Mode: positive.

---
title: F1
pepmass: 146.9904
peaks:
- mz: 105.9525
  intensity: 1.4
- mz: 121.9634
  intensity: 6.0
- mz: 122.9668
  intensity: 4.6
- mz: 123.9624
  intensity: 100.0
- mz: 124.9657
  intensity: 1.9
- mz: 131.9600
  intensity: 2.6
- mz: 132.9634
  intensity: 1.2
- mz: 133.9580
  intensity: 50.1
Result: Likely inorganic or metal-containing ion. (p = 0.80). It comes off at 10.4 min.

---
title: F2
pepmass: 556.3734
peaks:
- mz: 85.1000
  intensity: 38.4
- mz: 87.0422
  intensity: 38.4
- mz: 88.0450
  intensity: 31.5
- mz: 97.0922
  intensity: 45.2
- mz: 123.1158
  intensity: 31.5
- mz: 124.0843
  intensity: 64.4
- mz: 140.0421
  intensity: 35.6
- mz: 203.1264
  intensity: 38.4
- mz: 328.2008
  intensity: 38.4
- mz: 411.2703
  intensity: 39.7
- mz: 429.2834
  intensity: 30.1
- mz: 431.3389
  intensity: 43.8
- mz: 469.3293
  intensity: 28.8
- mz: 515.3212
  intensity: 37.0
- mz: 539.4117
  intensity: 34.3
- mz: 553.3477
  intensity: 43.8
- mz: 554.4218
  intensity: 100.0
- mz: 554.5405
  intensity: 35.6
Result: By mass alone: 123.1158 C9H15+, 85.1000 C6H13+. No formula scored well. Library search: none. It comes off at 10.4 min.

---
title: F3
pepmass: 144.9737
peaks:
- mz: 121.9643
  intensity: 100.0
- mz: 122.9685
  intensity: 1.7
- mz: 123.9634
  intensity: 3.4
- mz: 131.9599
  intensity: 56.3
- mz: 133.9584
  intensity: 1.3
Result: Likely inorganic or metal-containing ion. (p = 0.80). It comes off at 10.4 min.

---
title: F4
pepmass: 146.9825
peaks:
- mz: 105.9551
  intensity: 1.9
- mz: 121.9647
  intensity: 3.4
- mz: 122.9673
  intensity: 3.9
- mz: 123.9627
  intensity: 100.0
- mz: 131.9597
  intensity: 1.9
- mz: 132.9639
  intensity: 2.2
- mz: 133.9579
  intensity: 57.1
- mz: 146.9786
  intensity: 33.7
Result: Likely inorganic or metal-containing ion. (p = 0.80). It comes off at 10.5 min.

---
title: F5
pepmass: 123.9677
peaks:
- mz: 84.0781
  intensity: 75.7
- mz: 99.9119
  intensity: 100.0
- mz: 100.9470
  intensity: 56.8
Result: Likely inorganic or metal-containing ion. This scan alone may not settle the call. (p = 0.62). It comes off at 10.5 min.

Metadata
Species: Homo sapiens
MS platform: maXis impact HD
Run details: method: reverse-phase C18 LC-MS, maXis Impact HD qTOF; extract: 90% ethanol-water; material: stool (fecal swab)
Project: American Gut Phase 1 - Metabolomics
Keywords: human, stool, fecal, metabolome
Accession: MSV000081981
